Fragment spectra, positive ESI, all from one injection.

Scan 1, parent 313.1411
- 149.0223 | 100 C8H5O3+;
- 91.0546 | 76 C7H7+;
- 313.1441 | 49 C19H21O4+ precursor;
- 205.0858 | 24 C12H13O3+;
- 296.1956 | 5;
- 65.0437 | 3
Assignment: [M+H]+ of C19H20O4; probably Benzyl butyl phthalate, CCCCOC(=O)c1ccccc1C(=O)OCc1ccccc1 or a near isomer. Likely class: Benzene and substituted derivatives. Elutes at 170 s.
Possible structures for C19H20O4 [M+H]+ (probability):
- 0.45 Benzyl butyl phthalate, CCCCOC(=O)c1ccccc1C(=O)OCc1ccccc1
- 0.55 other

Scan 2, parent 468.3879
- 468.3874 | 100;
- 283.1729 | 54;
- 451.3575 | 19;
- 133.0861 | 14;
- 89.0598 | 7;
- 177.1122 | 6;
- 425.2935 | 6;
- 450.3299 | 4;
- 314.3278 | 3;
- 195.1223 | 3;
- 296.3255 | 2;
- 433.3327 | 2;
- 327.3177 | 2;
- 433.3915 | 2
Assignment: Tentative composition C24H54NO7+. The call may need more than this one scan. Elutes at 171 s.

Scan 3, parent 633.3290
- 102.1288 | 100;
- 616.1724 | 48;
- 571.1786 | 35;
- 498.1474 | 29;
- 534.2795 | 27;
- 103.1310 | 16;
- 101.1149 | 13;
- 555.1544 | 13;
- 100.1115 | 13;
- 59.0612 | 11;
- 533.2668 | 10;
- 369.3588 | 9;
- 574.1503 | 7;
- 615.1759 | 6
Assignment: Small ions: 102.1288 C6H16N+, 100.1115 C6H14N+, 59.0612 C2H7N2+. Elutes at 171 s.

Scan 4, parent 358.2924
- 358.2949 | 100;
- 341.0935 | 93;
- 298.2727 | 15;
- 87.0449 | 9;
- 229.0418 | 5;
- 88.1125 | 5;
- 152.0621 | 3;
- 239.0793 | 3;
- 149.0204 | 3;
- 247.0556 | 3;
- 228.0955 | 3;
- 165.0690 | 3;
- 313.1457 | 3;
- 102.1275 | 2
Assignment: Tentative composition C20H40NO4+. The call may need more than this one scan. Elutes at 172 s.

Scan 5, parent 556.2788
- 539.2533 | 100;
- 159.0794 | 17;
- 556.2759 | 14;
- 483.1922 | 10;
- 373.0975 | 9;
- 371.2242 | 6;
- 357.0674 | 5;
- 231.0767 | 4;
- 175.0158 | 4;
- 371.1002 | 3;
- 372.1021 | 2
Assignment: Mass differences fit NH3 to 539.2533. Formula candidates: C30H39FN3O6+, score 0.15. Elutes at 173 s.

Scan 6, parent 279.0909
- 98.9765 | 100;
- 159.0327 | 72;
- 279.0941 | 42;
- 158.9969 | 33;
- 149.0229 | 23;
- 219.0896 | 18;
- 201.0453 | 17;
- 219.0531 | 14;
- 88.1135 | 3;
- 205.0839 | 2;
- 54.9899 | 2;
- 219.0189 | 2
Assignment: Likely metal adduct ion. Elutes at 175 s.

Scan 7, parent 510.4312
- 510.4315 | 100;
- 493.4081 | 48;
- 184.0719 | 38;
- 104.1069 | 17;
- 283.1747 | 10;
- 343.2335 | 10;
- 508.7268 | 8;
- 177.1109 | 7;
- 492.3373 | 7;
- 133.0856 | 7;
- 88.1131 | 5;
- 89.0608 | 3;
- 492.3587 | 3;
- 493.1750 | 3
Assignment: Mass differences fit NH3 to 493.4081. Small ions: 104.1069 C5H14NO+, 89.0608 C4H9O2+, 88.1131 C5H14N+. Possible markers: 104.1069 (choline). Elutes at 178 s.

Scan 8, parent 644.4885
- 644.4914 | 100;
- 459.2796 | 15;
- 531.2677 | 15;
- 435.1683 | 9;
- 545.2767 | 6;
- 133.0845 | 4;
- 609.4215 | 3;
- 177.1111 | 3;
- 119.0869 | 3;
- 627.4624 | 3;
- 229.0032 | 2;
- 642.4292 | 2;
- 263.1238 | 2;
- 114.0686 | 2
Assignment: Mass differences fit NH3 to 627.4624. Elutes at 179 s.

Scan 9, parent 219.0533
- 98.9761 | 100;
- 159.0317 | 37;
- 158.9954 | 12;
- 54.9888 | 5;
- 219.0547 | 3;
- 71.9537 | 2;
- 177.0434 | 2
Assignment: Likely metal adduct ion. Elutes at 180 s.

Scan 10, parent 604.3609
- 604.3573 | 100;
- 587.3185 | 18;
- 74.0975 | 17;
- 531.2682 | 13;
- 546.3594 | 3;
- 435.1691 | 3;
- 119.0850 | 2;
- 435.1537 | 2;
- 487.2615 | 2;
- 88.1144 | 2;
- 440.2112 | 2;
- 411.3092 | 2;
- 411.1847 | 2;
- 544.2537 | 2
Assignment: Small ions: 119.0850 C9H11+, 74.0975 C4H12N+. Elutes at 181 s.

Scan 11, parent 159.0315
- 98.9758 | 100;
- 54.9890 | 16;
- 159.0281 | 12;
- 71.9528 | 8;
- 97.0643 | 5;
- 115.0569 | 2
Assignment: Likely inorganic or metal-containing ion. Elutes at 182 s.

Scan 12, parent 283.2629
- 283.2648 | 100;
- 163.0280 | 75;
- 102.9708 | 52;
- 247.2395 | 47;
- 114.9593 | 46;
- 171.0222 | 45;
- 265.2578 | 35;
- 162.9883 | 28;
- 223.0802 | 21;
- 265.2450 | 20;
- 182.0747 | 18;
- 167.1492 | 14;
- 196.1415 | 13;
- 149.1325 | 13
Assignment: Tentative composition C18H35O2+. Elutes at 183 s.

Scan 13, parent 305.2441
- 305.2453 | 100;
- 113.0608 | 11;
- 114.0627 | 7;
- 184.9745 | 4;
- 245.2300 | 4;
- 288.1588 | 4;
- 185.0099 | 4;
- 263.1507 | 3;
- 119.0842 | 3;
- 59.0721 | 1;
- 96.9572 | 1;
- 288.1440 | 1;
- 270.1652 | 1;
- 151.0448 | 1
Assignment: Tentative composition C18H34NaO2+. This ion alone may not settle the call. Elutes at 183 s.

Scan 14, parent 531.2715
- 531.2727 | 100 C33H39O6+ precursor;
- 119.0861 | 52 C9H11+;
- 397.1993 | 12 C24H29O5+;
- 133.0648 | 10 C9H9O+;
- 263.1271 | 9 C15H19O4+;
- 411.1806 | 8 C24H27O6+;
- 307.1176 | 5 C16H19O6+;
- 235.1469 | 3 C18H19+;
- 243.1021 | 2;
- 135.0797 | 1;
- 117.0707 | 1;
- 279.1220 | 1
Assignment: Tentative composition C33H39O6+. This ion alone may not settle the call. Elutes at 183 s.

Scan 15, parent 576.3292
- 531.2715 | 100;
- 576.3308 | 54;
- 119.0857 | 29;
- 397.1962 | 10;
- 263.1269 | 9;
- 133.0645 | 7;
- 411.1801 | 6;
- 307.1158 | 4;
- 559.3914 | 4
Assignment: Mass differences fit C2H7N to 531.2715. Small ions: 119.0857 C9H11+. Elutes at 184 s.

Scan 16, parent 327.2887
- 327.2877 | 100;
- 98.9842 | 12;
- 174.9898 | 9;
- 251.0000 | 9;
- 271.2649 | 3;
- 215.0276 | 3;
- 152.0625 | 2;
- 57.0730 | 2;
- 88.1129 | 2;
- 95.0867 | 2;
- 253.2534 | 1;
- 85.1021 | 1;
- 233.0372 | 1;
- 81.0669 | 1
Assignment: Ion formula C20H39O3+; adduct and structure open. This ion alone may not settle the call. Elutes at 185 s.

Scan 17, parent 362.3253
- 327.2887 | 100 C20H39O3+;
- 345.2993 | 52 C20H41O4+;
- 253.2516 | 23 C17H33O+;
- 362.3259 | 14 C20H44NO4+ precursor;
- 271.2624 | 6 C17H35O2+;
- 57.0728 | 4;
- 95.0858 | 4;
- 71.0868 | 4;
- 85.1018 | 3;
- 109.1006 | 3;
- 81.0701 | 3;
- 123.1159 | 2
Assignment: Likely the lipid MG 17:0 (C20H40O4, [M+NH4]+). Elutes at 185 s.

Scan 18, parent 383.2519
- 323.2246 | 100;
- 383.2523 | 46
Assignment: Tentative composition C20H40KO4+. This ion alone may not settle the call. Some main peaks are unassigned, so the spectrum may be mixed. Elutes at 185 s.

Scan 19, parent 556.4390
- 556.4398 | 100 C28H62NO9+ precursor;
- 371.2276 | 26 C16H35O9+;
- 498.2827 | 7;
- 133.0858 | 5 C6H13O3+;
- 177.1121 | 4 C8H17O4+;
- 539.4131 | 4 C28H59O9+;
- 496.1907 | 3;
- 539.2476 | 2;
- 89.0600 | 2 C4H9O2+;
- 496.2270 | 2;
- 185.0933 | 2;
- 539.4514 | 2;
- 539.2904 | 2;
- 381.1753 | 1
Assignment: Likely formula C28H58O9 ([M+NH4]+, ion C28H62NO9+). A better scan would help confirm this. Elutes at 186 s.
Possible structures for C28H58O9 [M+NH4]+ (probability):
- 0.38 Octaethylene glycol monododecyl ether, CCCCCCCCCCCCOCCOCCOCCOCCOCCOCCOCCOCCO
- 0.62 other

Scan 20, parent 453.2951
- 327.2893 | 100 C20H39O3+;
- 435.2881 | 58 C22H44O6P+;
- 453.2999 | 18 C22H46O7P+ precursor;
- 127.0159 | 5 C2H8O4P+;
- 165.0317 | 3
Assignment: Likely formula C22H45O7P ([M+H]+, ion C22H46O7P+). Elutes at 188 s.
Possible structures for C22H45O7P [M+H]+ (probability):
- 0.15 CCCCCCCCCCCCCCCCC(=O)OCC(O)COP(=O)(OC)OC (in silico)
- 0.85 other

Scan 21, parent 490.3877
- 490.3867 | 100 C30H52NO4+ precursor;
- 100.1127 | 40 C6H14N+;
- 310.2515 | 8;
- 370.2783 | 6;
- 369.2977 | 6 C22H41O4+;
- 430.3611 | 5;
- 83.0871 | 5;
- 309.2547 | 3;
- 430.3888 | 3;
- 473.3724 | 2;
- 472.3849 | 2;
- 472.2561 | 2;
- 455.3774 | 2;
- 391.3082 | 2
Assignment: Tentative composition C30H52NO4+. Elutes at 189 s.

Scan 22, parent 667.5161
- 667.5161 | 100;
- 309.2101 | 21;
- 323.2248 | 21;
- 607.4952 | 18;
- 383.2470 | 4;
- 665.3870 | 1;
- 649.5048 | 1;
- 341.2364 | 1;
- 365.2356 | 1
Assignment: Mass differences fit C2H4O2 to 607.4952. Formula candidates: C36H77O6P2+, score 0.57; C38H72N2O5P+, score 0.15. Top candidate: [M+H]+ of C36H76O6P2. Under C36H77O6P2+: assigned ions: 607.4952 C34H73O4P2+, 383.2470 C18H41O4P2+. Elutes at 189 s.

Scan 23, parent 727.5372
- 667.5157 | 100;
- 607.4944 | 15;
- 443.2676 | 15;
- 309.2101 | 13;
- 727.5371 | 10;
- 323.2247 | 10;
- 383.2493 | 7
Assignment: Mass differences fit C2H4O2 to 667.5157. Formula candidates: C40H76N2O7P+, score 0.19; C38H81O8P2+, score 0.15. Elutes at 189 s.

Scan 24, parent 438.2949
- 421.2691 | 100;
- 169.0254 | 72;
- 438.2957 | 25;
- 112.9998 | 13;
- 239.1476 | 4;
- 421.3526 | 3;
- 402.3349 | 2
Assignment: Mass differences fit NH3 to 421.2691. Formula candidates: C21H45NO6P+, score 0.76. Under C21H45NO6P+: main product ions: 421.2691 C21H42O6P+, 169.0254 C4H10O5P+, 112.9998 CH6O4P+. Elutes at 196 s.

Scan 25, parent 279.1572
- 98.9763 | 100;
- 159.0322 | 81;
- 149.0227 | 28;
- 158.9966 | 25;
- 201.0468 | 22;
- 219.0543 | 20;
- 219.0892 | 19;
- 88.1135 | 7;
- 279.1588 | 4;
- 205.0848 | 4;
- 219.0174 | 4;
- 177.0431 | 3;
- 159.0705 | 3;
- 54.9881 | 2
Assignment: Tentative composition C16H23O4+. May be an in-source fragment. Some main peaks are unassigned, so the spectrum may be mixed. Elutes at 198 s.

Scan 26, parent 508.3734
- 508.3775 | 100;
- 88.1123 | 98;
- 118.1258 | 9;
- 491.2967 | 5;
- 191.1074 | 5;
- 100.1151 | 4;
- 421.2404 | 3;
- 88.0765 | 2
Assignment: Small ions: 88.1123 C5H14N+. Formula candidates: C26H55NO6P+, score 0.35. Elutes at 199 s.

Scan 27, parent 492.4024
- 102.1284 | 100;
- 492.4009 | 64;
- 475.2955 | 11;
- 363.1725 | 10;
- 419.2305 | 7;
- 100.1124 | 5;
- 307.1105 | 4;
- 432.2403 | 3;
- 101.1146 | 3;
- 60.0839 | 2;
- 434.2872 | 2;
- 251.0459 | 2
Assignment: Small ions: 102.1284 C6H16N+. Formula candidates: C30H54NO4+, score 0.19. Elutes at 200 s.

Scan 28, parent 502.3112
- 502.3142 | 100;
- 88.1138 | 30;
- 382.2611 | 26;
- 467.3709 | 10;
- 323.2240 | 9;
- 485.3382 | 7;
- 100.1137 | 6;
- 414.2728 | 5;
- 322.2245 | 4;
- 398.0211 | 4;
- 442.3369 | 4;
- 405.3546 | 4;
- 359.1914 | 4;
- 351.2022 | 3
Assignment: No annotation. Elutes at 201 s.

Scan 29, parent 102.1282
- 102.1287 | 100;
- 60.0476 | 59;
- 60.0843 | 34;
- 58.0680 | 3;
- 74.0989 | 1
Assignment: Tentative composition C6H16N+. Elutes at 208 s.

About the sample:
Sample origin: Rattus norvegicus
Sample: sex: Male; treatment: untrained control; time: 4 week of age; method: RP LC-QTOF; material: plasma; strain: low capacity runner (LCR)
Project: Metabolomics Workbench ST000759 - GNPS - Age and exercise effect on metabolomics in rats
